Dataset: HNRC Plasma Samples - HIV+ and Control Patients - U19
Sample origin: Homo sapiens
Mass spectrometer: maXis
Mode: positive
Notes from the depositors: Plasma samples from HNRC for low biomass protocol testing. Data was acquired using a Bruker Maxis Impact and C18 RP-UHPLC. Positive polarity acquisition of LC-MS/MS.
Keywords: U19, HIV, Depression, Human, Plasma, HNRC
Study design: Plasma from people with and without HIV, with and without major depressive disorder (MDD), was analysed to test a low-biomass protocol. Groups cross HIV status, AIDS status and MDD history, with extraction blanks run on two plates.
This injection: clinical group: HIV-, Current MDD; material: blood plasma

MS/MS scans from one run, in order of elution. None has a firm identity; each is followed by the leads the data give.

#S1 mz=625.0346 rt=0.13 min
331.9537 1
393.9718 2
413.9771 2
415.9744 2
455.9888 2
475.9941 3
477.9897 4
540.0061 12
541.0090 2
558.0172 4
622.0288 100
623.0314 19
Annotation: Reads as inorganic or metal-containing ion. A better scan would help confirm this. Estimated probability 0.56.

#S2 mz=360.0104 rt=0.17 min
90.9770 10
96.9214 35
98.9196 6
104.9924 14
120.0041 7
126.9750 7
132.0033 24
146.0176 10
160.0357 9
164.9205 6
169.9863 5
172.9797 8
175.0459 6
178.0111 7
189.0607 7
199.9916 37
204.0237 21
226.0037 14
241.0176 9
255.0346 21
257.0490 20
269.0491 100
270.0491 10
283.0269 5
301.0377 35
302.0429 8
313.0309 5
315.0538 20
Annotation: Reads as inorganic or metal-containing ion. A better scan would help confirm this. Estimated probability 0.77.

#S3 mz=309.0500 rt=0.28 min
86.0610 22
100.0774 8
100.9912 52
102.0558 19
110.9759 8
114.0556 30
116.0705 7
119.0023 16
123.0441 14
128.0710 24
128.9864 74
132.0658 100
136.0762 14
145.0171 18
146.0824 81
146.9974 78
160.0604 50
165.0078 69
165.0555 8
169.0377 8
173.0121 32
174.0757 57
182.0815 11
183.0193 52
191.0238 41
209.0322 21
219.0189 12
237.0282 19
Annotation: Likely calcium adduct ion: CaC9H17O9+. A better scan would help confirm this. Estimated probability 0.70.
